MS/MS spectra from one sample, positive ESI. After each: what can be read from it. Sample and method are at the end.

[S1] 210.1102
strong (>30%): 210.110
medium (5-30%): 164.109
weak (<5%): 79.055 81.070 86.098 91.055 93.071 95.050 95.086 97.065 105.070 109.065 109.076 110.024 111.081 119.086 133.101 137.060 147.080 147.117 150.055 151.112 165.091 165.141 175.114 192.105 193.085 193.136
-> Ion formula C9H17NNaO3+; adduct and structure open. Another ion of the same compound would help confirm this. Elutes at 126 s.

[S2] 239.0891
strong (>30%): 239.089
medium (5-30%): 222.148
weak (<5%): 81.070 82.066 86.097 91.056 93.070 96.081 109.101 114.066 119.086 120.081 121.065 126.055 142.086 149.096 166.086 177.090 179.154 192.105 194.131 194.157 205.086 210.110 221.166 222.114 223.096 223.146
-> Low-mass fragments fit 120.081 C8H10N+, 114.066 C4H8N3O+, 109.101 C8H13+, 96.081 C6H10N+, 93.070 C7H9+, 86.097 C5H12N+, 82.066 C5H8N+, 81.070 C6H9+. Elutes at 126 s.

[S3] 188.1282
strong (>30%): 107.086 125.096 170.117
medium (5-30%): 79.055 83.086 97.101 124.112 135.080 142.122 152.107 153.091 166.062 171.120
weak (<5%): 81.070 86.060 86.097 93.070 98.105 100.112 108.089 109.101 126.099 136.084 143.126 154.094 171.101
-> [M+H]+ of C9H17NO3; best candidate, uncertain: 9-amino-9-oxononanoic acid, NC(=O)CCCCCCCC(=O)O. Confidence 0.52. Elutes at 127 s.
Fragment ions: 79.055 = C6H7+ | 83.086 = C6H11+ | 93.070 = C7H9+ (loss of C2H9NO3) | 97.101 = C7H13+ (loss of C2H5NO3) | 107.086 = C8H11+ (loss of CH7NO3) | 124.112 = C8H14N+ (loss of CH2O2 + H2O) | 135.080 = C9H11O+ (loss of 2 H2O + NH3) | 142.122 = C8H16NO+ (loss of CH2O2) | 152.107 = C9H14NO+ (loss of 2 H2O) | 153.091 = C9H13O2+ (loss of H2O + NH3) | 170.117 = C9H16NO2+ (loss of H2O)
Ranked candidates for C9H17NO3 [M+H]+: 9-amino-9-oxononanoic acid, NC(=O)CCCCCCCC(=O)O: 52% | 8-amino-7-oxononanoic acid, CC(N)C(=O)CCCCCC(=O)O: 7% | 8-amino-2-methyl-8-oxooctanoic acid, CC(CCCCCC(N)=O)C(=O)O: 5% | none of these: 36%

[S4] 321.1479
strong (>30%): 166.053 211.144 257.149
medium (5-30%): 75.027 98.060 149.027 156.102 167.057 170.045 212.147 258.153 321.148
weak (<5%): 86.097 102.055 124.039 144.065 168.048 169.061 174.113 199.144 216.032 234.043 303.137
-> Ranked ion formulas (unconfirmed): C13H25N2O5S+ (score 0.86, explains 93%). Top candidate: [M+H]+ of C13H24N2O5S. Under C13H25N2O5S+: main product ions: 257.149 C12H21N2O4+, 211.144 C11H19N2O2+, 199.144 C10H19N2O2+, 170.045 C7H8NO4+, 166.053 C5H12NO3S+, 156.102 C8H14NO2+, 149.027 C5H9O3S+, 102.055 C4H8NO2+, 98.060 C5H8NO+, 75.027 C3H7S+. Elutes at 128 s.

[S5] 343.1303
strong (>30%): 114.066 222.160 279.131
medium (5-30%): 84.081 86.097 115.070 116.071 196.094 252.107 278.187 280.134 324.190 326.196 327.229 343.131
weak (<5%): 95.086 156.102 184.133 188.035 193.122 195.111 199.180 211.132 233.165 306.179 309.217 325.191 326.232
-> Low-mass fragments fit 116.071 C5H10NO2+, 114.066 C4H8N3O+, 86.097 C5H12N+, 84.081 C5H10N+. Elutes at 129 s.

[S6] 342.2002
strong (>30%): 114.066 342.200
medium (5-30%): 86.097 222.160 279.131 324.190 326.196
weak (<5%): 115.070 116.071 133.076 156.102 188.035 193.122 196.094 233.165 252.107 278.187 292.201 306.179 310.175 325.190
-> Mass differences fit H2O to 324.190. Low-mass fragments fit 114.066 C4H8N3O+, 86.097 C5H12N+. Ranked ion formulas (unconfirmed): C14H29N3NaO5+ (score 0.13, explains 78%). Elutes at 129 s.

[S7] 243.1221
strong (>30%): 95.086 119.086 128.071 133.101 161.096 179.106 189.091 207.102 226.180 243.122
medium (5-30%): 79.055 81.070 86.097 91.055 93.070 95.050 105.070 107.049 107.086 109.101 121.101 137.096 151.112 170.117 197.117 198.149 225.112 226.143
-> Mass differences fit 2 H2O to 207.102, 3 H2O to 189.091, CH2O2 + H2O to 179.106, C6H10O5 to 81.070. Low-mass fragments fit 119.086 C9H11+, 109.101 C8H13+, 107.086 C8H11+, 107.049 C7H7O+, 105.070 C8H9+, 95.086 C7H11+, 95.050 C6H7O+, 93.070 C7H9+, 91.055 C7H7+, 86.097 C5H12N+, 81.070 C6H9+, 79.055 C6H7+. Elutes at 130 s.

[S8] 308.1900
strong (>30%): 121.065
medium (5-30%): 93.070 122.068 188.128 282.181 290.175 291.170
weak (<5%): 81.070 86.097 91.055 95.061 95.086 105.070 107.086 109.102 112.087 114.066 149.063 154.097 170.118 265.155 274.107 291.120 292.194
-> Low-mass fragments fit 93.070 C7H9+. Ranked ion formulas (unconfirmed): C14H30NO4S+ (score 0.16, explains 52%). Elutes at 132 s.

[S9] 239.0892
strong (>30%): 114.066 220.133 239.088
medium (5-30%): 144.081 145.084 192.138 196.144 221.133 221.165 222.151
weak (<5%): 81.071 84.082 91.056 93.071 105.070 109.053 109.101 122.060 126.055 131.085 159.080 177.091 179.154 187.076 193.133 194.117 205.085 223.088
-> Low-mass fragments fit 144.081 C10H10N+, 114.066 C4H8N3O+. Elutes at 132 s.

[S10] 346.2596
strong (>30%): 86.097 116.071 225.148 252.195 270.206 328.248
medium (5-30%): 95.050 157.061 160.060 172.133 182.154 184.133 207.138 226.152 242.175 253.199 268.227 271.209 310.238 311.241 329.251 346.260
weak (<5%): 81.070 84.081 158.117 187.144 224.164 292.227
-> Ion C18H36NO5+, likely [M+H]+ of C18H35NO5; structure open. A better scan would help confirm this. Confidence 0.77. Elutes at 133 s.
Fragment ions: 84.081 = C5H10N+ | 86.097 = C5H12N+ | 95.050 = C6H7O+ | 116.071 = C5H10NO2+ | 158.117 = C8H16NO2+ | 160.060 = C6H10NO4+ | 172.133 = C9H18NO2+ | 182.154 = C11H20NO+ | 184.133 = C10H18NO2+ | 242.175 = C13H24NO3+ | 252.195 = C15H26NO2+ (loss of C3H10O3) | 268.227 = C16H30NO2+ (loss of C2H6O3) | 270.206 = C15H28NO3+ (loss of C3H8O2) | 292.227 = C18H30NO2+ (loss of 3 H2O) | 310.238 = C18H32NO3+ (loss of 2 H2O) | 328.248 = C18H34NO4+ (loss of H2O) | 346.260 = precursor

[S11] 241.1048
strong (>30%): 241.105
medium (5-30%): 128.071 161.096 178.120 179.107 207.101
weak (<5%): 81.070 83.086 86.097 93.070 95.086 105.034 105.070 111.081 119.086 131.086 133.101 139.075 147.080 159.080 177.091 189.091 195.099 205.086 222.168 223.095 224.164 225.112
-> Mass differences fit H2O to 223.095, CH2O2 to 195.099. Low-mass fragments fit 131.086 C10H11+, 111.081 C7H11O+, 105.070 C8H9+, 95.086 C7H11+, 86.097 C5H12N+, 83.086 C6H11+, 81.070 C6H9+. Elutes at 137 s.

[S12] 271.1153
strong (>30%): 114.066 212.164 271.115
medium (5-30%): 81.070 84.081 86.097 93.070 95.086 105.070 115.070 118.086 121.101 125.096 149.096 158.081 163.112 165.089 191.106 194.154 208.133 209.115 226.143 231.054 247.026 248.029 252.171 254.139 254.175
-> Low-mass fragments fit 118.086 C5H12NO2+, 114.066 C4H8N3O+, 105.070 C8H9+, 95.086 C7H11+, 93.070 C7H9+, 86.097 C5H12N+, 84.081 C5H10N+, 81.070 C6H9+. Elutes at 138 s.

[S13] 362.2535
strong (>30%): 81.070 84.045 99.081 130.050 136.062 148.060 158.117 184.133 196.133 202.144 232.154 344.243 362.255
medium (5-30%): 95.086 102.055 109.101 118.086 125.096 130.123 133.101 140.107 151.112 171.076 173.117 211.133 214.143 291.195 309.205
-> Ion formula probably C18H36NO6+. This spectrum alone may not be enough to confirm it. Confidence 0.56. Elutes at 139 s.
Fragment ions: 81.070 = C6H9+ | 95.086 = C7H11+ | 99.081 = C6H11O+ | 109.101 = C8H13+ | 151.112 = C10H15O+ | 158.117 = C8H16NO2+ | 173.117 = C9H17O3+ | 184.133 = C10H18NO2+ | 196.133 = C11H18NO2+ | 202.144 = C10H20NO3+ | 214.143 = C11H20NO3+ | 232.154 = C11H22NO4+ | 344.243 = C18H34NO5+ (loss of H2O) | 362.255 = precursor

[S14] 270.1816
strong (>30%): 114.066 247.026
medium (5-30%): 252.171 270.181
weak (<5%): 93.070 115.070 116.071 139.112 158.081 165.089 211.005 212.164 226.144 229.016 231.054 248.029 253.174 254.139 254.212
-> Ion C13H24N3O3+, likely [M+H]+ of C13H23N3O3; structure open. Confidence 0.71. Elutes at 139 s.
Fragment ions: 114.066 = C4H8N3O+ | 139.112 = C9H15O+ | 252.171 = C13H22N3O2+ (loss of H2O) | 270.181 = precursor

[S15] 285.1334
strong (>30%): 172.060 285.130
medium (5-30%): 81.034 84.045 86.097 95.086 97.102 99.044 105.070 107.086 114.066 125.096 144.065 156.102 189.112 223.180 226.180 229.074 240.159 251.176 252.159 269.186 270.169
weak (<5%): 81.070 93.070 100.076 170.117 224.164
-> Mass differences fit C6H12O6 to 105.070. Low-mass fragments fit 114.066 C4H8N3O+, 107.086 C8H11+, 105.070 C8H9+, 100.076 C5H10NO+, 99.044 C5H7O2+, 97.102 C7H13+, 95.086 C7H11+, 93.070 C7H9+, 86.097 C5H12N+, 84.045 C4H6NO+, 81.070 C6H9+, 81.034 C5H5O+. Elutes at 141 s.

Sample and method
Source given for the study: Homo sapiens
Acquired on: Q Exactive
Preparation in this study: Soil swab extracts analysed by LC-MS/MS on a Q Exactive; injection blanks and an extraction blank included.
Run details: setting: pine forest; time: 18 days since placement; treatment: corpse decomposition; health: post rupture; material: soil beneath corpse left hip
Dataset: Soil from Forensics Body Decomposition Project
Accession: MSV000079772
